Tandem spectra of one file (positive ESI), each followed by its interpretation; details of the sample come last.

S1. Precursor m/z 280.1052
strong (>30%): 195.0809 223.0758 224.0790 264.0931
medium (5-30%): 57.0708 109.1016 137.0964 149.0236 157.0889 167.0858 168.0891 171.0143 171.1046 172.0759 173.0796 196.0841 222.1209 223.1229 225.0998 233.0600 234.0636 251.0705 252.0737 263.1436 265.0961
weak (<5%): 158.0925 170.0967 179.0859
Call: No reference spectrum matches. No confident formula. Precursor loses C2H4 to 252.0737. Small ions: 109.1016 C8H13+, 57.0708 C4H9+. Elutes at 28.4 min.

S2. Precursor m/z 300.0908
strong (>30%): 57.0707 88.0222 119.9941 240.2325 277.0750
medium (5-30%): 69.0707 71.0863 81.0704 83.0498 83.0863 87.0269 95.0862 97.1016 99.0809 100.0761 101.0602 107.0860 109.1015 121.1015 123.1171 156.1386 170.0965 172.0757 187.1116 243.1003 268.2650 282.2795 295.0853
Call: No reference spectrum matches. No confident formula. Small ions: 123.1171 C9H15+, 121.1015 C9H13+, 109.1015 C8H13+, 107.0860 C8H11+, 101.0602 C5H9O2+, 100.0761 C5H10NO+, 99.0809 C6H11O+, 97.1016 C7H13+, 95.0862 C7H11+, 83.0863 C6H11+, 83.0498 C5H7O+, 81.0704 C6H9+, 71.0863 C5H11+, 69.0707 C5H9+, 57.0707 C4H9+. Elutes at 28.3 min.

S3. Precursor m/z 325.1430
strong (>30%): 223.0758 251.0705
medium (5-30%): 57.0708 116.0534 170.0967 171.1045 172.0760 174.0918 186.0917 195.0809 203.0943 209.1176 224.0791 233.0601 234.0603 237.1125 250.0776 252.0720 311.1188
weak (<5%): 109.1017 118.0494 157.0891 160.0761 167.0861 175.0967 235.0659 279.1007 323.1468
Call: Probably not a sample metabolite as such: calcium adduct ion, CaC11H27NO7+. Estimated probability 0.50. Elutes at 28.4 min.

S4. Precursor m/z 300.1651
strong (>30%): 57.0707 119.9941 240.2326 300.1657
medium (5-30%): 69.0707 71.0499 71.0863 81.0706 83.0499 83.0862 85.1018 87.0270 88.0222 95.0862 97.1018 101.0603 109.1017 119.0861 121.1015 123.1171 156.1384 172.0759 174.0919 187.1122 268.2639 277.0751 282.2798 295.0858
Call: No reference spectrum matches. No confident formula. Small ions: 121.1015 C9H13+, 119.0861 C9H11+, 109.1017 C8H13+, 101.0603 C5H9O2+, 97.1018 C7H13+, 95.0862 C7H11+, 85.1018 C6H13+, 83.0862 C6H11+, 83.0499 C5H7O+, 81.0706 C6H9+, 71.0863 C5H11+, 71.0499 C4H7O+, 69.0707 C5H9+, 57.0707 C4H9+. Elutes at 28.4 min.

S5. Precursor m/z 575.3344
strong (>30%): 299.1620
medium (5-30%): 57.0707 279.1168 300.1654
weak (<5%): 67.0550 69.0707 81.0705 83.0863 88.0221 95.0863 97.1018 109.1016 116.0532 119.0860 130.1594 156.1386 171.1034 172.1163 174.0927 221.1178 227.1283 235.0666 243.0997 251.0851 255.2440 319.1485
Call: Best ion formula, uncertain: C34H48NaO6+. Estimated probability 0.61. Elutes at 28.4 min.
Peaks: 57.0707 = C4H9+ | 299.1620 = C17H24NaO3+

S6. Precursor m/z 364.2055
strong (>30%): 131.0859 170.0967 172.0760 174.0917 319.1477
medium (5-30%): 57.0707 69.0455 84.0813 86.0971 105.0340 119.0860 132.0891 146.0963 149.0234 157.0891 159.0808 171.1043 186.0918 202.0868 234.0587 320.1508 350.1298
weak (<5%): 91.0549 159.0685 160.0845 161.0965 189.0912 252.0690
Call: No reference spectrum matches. No confident formula. Precursor loses C2H7N to 319.1477. Small ions: 131.0859 C10H11+, 119.0860 C9H11+, 86.0971 C5H12N+, 84.0813 C5H10N+, 69.0455 C3H5N2+, 57.0707 C4H9+. Elutes at 28.4 min.

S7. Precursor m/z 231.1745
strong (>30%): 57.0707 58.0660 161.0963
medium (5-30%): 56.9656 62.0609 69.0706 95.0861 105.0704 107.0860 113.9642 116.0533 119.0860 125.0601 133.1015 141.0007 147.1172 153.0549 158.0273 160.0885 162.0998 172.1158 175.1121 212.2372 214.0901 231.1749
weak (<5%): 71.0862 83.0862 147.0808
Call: Best ion formula, uncertain: C16H23O+. Estimated probability 0.86. Elutes at 28.4 min.
Peaks: 57.0707 = C4H9+ | 69.0706 = C5H9+ | 71.0862 = C5H11+ | 83.0862 = C6H11+ | 95.0861 = C7H11+ | 105.0704 = C8H9+ | 107.0860 = C8H11+ | 119.0860 = C9H11+ | 133.1015 = C10H13+ | 147.0808 = C10H11O+ | 147.1172 = C11H15+ | 161.0963 = C11H13O+ | 175.1121 = C12H15O+ | 231.1749 = C16H23O+ precursor

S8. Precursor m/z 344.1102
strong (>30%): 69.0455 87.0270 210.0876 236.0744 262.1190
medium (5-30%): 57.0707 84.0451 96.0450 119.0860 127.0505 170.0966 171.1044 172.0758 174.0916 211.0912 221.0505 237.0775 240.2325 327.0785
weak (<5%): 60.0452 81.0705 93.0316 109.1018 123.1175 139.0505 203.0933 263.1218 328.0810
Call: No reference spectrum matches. Candidate ion formulas, none certain: C14H22N3O3S2+ (83% of fragment height). Small ions: 127.0505 C5H7N2O2+, 119.0860 C9H11+, 96.0450 C5H6NO+, 84.0451 C4H6NO+, 69.0455 C3H5N2+, 57.0707 C4H9+. Elutes at 28.3 min.

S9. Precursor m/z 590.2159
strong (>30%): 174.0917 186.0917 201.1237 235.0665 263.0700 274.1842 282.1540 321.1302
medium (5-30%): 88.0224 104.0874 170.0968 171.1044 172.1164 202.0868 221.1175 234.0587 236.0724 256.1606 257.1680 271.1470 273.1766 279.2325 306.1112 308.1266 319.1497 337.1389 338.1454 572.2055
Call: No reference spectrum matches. No confident formula. Elutes at 28.4 min.

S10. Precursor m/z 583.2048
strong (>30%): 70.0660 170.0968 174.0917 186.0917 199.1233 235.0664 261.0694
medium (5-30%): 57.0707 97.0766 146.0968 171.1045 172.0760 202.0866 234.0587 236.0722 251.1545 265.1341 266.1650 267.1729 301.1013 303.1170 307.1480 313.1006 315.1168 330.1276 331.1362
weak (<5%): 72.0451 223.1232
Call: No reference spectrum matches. No confident formula. Small ions: 146.0968 C10H12N+, 97.0766 C5H9N2+, 70.0660 C4H8N+, 57.0707 C4H9+. Elutes at 28.4 min.

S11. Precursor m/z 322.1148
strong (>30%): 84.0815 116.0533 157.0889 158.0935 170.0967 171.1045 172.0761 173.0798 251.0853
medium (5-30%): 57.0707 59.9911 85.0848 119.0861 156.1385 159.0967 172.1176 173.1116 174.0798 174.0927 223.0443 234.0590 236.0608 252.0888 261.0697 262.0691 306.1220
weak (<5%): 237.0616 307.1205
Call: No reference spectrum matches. No confident formula. Small ions: 119.0861 C9H11+, 84.0815 C5H10N+, 57.0707 C4H9+. Elutes at 28.4 min.

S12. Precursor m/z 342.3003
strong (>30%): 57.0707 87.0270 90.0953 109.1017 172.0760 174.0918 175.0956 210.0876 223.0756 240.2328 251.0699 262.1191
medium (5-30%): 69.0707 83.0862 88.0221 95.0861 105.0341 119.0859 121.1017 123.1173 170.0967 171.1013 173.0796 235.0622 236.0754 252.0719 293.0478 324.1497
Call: Best ion formula, uncertain: C20H40NO3+. Elutes at 28.3 min.

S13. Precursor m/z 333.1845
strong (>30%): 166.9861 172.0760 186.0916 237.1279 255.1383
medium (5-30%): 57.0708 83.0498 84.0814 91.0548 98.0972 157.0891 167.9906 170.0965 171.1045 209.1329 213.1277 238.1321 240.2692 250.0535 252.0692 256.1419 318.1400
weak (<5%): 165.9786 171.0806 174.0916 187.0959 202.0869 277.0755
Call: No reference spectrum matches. No confident formula. Precursor loses C6H6 to 255.1383. Small ions: 98.0972 C6H12N+, 91.0548 C7H7+, 84.0814 C5H10N+, 83.0498 C5H7O+, 57.0708 C4H9+. Elutes at 28.4 min.

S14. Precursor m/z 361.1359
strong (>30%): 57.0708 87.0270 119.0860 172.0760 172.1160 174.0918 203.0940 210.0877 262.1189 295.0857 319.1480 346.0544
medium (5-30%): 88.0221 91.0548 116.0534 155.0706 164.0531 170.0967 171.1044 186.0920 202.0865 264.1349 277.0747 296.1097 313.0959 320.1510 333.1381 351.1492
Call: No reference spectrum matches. No confident formula. Small ions: 119.0860 C9H11+, 91.0548 C7H7+, 57.0708 C4H9+. Elutes at 28.4 min.

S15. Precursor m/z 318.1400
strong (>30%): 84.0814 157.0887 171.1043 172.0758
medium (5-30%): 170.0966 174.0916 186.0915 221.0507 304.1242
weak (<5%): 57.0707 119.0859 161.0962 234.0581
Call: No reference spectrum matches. No confident formula. Small ions: 84.0814 C5H10N+. Elutes at 28.4 min.

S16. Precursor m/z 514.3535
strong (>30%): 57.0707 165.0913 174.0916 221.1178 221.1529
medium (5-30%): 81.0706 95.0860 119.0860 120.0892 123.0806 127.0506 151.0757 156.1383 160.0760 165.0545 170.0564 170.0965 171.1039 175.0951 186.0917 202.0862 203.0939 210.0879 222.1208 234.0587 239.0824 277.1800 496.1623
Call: Best ion formula, uncertain: C31H48NO5+. Estimated probability 0.54. Elutes at 28.4 min.
Peaks: 57.0707 = C4H9+ | 81.0706 = C6H9+ | 95.0860 = C7H11+ | 119.0860 = C9H11+ | 123.0806 = C8H11O+ | 151.0757 = C9H11O2+ | 156.1383 = C9H18NO+ | 160.0760 = C10H10NO+ | 165.0545 = C9H9O3+ | 165.0913 = C10H13O2+ | 186.0917 = C12H12NO+ | 221.1178 = C13H17O3+

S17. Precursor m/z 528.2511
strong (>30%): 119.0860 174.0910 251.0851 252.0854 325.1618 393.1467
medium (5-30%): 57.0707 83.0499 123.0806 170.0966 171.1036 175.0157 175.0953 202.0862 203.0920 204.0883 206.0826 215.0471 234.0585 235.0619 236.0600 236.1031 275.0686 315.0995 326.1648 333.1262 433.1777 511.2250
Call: Best ion formula, uncertain: C29H39NO6P+. Another ion of the same compound would help confirm this. Estimated probability 0.63. Elutes at 28.3 min.
Peaks: 57.0707 = C4H9+ | 83.0499 = C5H7O+ | 119.0860 = C9H11+ | 123.0806 = C8H11O+ | 175.0157 = C6H8O4P+ | 206.0826 = C11H12NO3+ | 215.0471 = C9H12O4P+ | 236.0600 = C12H13O3P+• | 251.0851 = C13H16O3P+ | 275.0686 = C11H16O6P+ | 315.0995 = C14H20O6P+ | 333.1262 = C18H22O4P+ | 393.1467 = C20H26O6P+ | 511.2250 = C29H36O6P+

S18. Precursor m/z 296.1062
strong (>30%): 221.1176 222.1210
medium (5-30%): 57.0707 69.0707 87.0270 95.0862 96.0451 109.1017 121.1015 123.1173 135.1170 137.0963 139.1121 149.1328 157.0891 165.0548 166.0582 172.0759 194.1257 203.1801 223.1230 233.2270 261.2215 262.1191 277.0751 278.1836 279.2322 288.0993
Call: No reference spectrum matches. No confident formula. Small ions: 149.1328 C11H17+, 135.1170 C10H15+, 123.1173 C9H15+, 121.1015 C9H13+, 109.1017 C8H13+, 96.0451 C5H6NO+, 95.0862 C7H11+, 69.0707 C5H9+, 57.0707 C4H9+. Elutes at 28.4 min.

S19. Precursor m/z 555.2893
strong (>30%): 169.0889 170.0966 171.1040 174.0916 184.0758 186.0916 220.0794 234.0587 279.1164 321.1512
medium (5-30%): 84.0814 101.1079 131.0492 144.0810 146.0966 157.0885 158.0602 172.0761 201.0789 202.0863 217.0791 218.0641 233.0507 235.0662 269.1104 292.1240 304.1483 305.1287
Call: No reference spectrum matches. No confident formula. Small ions: 146.0966 C10H12N+, 144.0810 C10H10N+, 101.1079 C5H13N2+, 84.0814 C5H10N+. Elutes at 28.4 min.

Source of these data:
Source given for the study: environmental samples
Sample metadata: material: fracking fluid; method: amino acid targeted analysis
Dataset: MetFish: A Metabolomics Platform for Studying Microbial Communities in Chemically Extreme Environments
